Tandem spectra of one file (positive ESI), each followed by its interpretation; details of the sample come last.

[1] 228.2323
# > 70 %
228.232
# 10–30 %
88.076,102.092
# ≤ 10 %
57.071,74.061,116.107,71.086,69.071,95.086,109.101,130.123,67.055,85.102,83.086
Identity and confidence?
By mass alone: 130.123 C7H16NO+, 116.107 C6H14NO+, 102.092 C5H12NO+, 88.076 C4H10NO+, 85.102 C6H13+, 83.086 C6H11+, 74.061 C3H8NO+, 71.086 C5H11+, 69.071 C5H9+, 57.071 C4H9+. Formula: undetermined. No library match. tR 6.3 min.

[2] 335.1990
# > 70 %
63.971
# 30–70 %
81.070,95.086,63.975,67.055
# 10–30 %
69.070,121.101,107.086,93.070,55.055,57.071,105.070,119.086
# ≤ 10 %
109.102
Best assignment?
By mass alone: 119.086 C9H11+, 109.102 C8H13+, 107.086 C8H11+, 105.070 C8H9+, 95.086 C7H11+, 93.070 C7H9+, 81.070 C6H9+, 69.070 C5H9+, 67.055 C5H7+, 57.071 C4H9+. Formula: undetermined. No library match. tR 6.3 min.

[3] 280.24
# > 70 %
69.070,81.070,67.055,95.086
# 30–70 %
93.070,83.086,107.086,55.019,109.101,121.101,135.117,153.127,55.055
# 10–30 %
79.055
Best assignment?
By mass alone: 109.101 C8H13+, 107.086 C8H11+, 95.086 C7H11+, 93.070 C7H9+, 83.086 C6H11+, 81.070 C6H9+, 79.055 C6H7+, 69.070 C5H9+, 67.055 C5H7+, 55.055 C4H7+, 55.019 C3H3O+. Formula: undetermined. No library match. tR 6.3 min.

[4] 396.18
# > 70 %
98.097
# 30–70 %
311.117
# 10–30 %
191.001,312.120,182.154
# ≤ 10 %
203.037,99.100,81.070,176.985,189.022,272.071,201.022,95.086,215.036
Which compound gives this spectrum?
By mass alone: 98.097 C6H12N+, 95.086 C7H11+, 81.070 C6H9+. Formula: undetermined. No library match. tR 6.3 min.

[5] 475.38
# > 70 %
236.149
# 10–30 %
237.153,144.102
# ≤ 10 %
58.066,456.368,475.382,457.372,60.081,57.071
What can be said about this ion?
By mass alone: 144.102 C7H14NO2+, 58.066 C3H8N+. Formula: undetermined. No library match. tR 6.4 min.

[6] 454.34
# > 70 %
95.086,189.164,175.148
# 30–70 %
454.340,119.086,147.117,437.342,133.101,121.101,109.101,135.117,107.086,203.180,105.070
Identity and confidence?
Likely formula C30H44O3 ([M+H]+, ion C30H45O3+). The selected precursor is its M+1 isotope peak. tR 6.4 min.

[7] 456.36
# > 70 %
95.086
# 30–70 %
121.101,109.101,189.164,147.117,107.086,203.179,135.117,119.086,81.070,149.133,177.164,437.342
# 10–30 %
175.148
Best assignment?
By mass alone: 149.133 C11H17+, 147.117 C11H15+, 119.086 C9H11+, 109.101 C8H13+, 107.086 C8H11+, 95.086 C7H11+, 81.070 C6H9+. Formula: undetermined. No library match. tR 6.4 min.

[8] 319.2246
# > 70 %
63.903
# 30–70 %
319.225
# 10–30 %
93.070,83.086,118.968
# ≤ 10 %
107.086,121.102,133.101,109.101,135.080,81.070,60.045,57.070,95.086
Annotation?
By mass alone: 109.101 C8H13+, 107.086 C8H11+, 95.086 C7H11+, 93.070 C7H9+, 83.086 C6H11+, 81.070 C6H9+, 60.045 C2H6NO+, 57.070 C4H9+. Formula: undetermined. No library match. tR 6.4 min.

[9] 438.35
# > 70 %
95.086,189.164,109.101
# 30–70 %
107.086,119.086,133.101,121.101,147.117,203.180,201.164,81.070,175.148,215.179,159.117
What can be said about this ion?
By mass alone: 159.117 C12H15+, 147.117 C11H15+, 119.086 C9H11+, 109.101 C8H13+, 107.086 C8H11+, 95.086 C7H11+, 81.070 C6H9+. Formula: undetermined. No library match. tR 6.4 min.

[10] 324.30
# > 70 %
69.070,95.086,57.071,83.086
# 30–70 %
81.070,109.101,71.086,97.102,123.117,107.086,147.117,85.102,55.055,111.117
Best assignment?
By mass alone: 123.117 C9H15+, 111.117 C8H15+, 109.101 C8H13+, 107.086 C8H11+, 97.102 C7H13+, 95.086 C7H11+, 85.102 C6H13+, 83.086 C6H11+, 81.070 C6H9+, 71.086 C5H11+, 69.070 C5H9+, 57.071 C4H9+, 55.055 C4H7+. Formula: undetermined. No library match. tR 6.5 min.

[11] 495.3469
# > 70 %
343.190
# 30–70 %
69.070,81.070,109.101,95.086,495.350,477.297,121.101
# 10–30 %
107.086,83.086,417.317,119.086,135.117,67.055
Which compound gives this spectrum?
By mass alone: 119.086 C9H11+, 109.101 C8H13+, 107.086 C8H11+, 95.086 C7H11+, 83.086 C6H11+, 81.070 C6H9+, 69.070 C5H9+, 67.055 C5H7+. Formula: undetermined. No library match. tR 6.5 min.

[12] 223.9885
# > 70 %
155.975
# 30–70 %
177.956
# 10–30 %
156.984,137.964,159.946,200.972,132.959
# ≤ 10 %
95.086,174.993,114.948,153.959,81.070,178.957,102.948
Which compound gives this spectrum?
Likely inorganic or metal-containing ion. tR 6.5 min.

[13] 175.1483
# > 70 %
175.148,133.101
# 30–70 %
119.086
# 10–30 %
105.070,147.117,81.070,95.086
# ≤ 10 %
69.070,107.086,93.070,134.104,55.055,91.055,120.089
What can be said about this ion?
By mass alone: 147.117 C11H15+, 119.086 C9H11+, 107.086 C8H11+, 105.070 C8H9+, 95.086 C7H11+, 93.070 C7H9+, 81.070 C6H9+, 69.070 C5H9+. Formula: undetermined. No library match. tR 6.5 min.

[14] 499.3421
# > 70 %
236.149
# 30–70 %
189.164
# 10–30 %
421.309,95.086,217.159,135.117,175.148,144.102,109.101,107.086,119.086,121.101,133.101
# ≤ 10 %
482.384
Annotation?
By mass alone: 144.102 C7H14NO2+, 119.086 C9H11+, 109.101 C8H13+, 107.086 C8H11+, 95.086 C7H11+. Formula: undetermined. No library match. tR 6.5 min.

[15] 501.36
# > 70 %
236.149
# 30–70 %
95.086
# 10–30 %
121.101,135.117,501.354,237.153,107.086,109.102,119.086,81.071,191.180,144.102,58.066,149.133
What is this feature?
By mass alone: 149.133 C11H17+, 144.102 C7H14NO2+, 119.086 C9H11+, 109.102 C8H13+, 107.086 C8H11+, 95.086 C7H11+, 81.071 C6H9+, 58.066 C3H8N+. Formula: undetermined. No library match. tR 6.5 min.

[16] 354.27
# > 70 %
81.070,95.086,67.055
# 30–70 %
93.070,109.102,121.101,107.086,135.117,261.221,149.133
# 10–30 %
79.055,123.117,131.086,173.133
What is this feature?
By mass alone: 149.133 C11H17+, 131.086 C10H11+, 123.117 C9H15+, 109.102 C8H13+, 107.086 C8H11+, 95.086 C7H11+, 93.070 C7H9+, 81.070 C6H9+, 79.055 C6H7+, 67.055 C5H7+. Formula: undetermined. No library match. tR 6.5 min.

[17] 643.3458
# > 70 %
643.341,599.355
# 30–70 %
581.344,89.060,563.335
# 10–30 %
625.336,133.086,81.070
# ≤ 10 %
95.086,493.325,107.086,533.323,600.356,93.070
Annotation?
By mass alone: 107.086 C8H11+, 95.086 C7H11+, 93.070 C7H9+, 89.060 C4H9O2+, 81.070 C6H9+. Often a marker: 89.060 (polyethylene glycol unit); isomers are possible. Formula: undetermined. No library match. tR 6.6 min.

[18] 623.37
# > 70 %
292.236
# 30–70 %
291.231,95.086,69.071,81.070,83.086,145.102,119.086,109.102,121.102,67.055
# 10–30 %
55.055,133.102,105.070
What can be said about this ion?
By mass alone: 145.102 C11H13+, 119.086 C9H11+, 109.102 C8H13+, 105.070 C8H9+, 95.086 C7H11+, 83.086 C6H11+, 81.070 C6H9+, 69.071 C5H9+, 67.055 C5H7+. Formula: undetermined. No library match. tR 6.6 min.

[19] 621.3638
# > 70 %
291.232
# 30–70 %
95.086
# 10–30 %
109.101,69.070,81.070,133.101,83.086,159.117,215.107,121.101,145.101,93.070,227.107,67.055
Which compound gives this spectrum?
By mass alone: 159.117 C12H15+, 145.101 C11H13+, 109.101 C8H13+, 95.086 C7H11+, 93.070 C7H9+, 83.086 C6H11+, 81.070 C6H9+, 69.070 C5H9+, 67.055 C5H7+. Formula: undetermined. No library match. tR 6.6 min.

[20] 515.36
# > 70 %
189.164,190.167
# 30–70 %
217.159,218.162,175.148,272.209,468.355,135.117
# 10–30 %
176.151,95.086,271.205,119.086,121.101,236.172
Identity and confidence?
By mass alone: 119.086 C9H11+, 95.086 C7H11+. Formula: undetermined. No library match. tR 6.6 min.

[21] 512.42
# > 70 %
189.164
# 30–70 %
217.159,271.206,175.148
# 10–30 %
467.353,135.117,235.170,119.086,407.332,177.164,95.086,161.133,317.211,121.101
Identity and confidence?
By mass alone: 161.133 C12H17+, 119.086 C9H11+, 95.086 C7H11+. Formula: undetermined. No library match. tR 6.6 min.

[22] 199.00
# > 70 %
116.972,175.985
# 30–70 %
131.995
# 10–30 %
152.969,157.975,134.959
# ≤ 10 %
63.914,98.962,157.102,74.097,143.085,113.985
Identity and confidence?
Likely inorganic or metal-containing ion. tR 6.6 min.

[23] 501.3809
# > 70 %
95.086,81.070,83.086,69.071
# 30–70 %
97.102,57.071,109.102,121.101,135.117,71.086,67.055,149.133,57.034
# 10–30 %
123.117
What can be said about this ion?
By mass alone: 149.133 C11H17+, 123.117 C9H15+, 109.102 C8H13+, 97.102 C7H13+, 95.086 C7H11+, 83.086 C6H11+, 81.070 C6H9+, 71.086 C5H11+, 69.071 C5H9+, 67.055 C5H7+, 57.071 C4H9+, 57.034 C3H5O+. Formula: undetermined. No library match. tR 6.6 min.

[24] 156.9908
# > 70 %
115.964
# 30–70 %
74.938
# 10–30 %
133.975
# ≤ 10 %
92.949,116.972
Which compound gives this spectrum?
Likely inorganic or metal-containing ion. tR 6.6 min.

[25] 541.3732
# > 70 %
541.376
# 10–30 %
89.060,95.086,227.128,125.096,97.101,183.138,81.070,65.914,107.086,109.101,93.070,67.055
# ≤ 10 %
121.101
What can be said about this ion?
By mass alone: 125.096 C8H13O+, 109.101 C8H13+, 107.086 C8H11+, 97.101 C7H13+, 95.086 C7H11+, 93.070 C7H9+, 89.060 C4H9O2+, 81.070 C6H9+, 67.055 C5H7+. Often a marker: 89.060 (polyethylene glycol unit); isomers are possible. Formula: undetermined. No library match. tR 6.6 min.

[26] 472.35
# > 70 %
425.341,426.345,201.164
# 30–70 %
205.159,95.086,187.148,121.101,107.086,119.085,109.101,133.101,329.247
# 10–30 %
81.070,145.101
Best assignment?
Likely formula C30H46O4 ([M+H]+, ion C30H47O4+). The selected precursor is its M+1 isotope peak. tR 6.7 min.

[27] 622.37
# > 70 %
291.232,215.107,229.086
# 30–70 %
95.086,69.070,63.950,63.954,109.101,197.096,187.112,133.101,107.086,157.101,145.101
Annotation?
By mass alone: 157.101 C12H13+, 145.101 C11H13+, 109.101 C8H13+, 107.086 C8H11+, 95.086 C7H11+, 69.070 C5H9+. Formula: undetermined. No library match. tR 6.7 min.

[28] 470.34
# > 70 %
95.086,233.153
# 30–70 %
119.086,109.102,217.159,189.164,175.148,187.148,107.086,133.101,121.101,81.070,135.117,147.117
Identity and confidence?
By mass alone: 147.117 C11H15+, 119.086 C9H11+, 109.102 C8H13+, 107.086 C8H11+, 95.086 C7H11+, 81.070 C6H9+. Formula: undetermined. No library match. tR 6.7 min.

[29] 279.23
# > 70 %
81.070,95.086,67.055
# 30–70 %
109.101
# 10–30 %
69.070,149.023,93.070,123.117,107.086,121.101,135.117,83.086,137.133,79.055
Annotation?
By mass alone: 137.133 C10H17+, 123.117 C9H15+, 83.086 C6H11+, 79.055 C6H7+, 69.070 C5H9+, 67.055 C5H7+. Formula: undetermined. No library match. tR 6.7 min.

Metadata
Species: Euphorbiaceae
Instrument: Q-Exactive Plus
Preparation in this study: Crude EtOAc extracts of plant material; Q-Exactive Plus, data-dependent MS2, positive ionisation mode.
Setting: New Caledonia
Extract: ethyl acetate
Material: plant crude extract
Method: Q-Exactive Plus, ddMS2, positive mode
Title: New Caledonian Euphorbiaceae part1
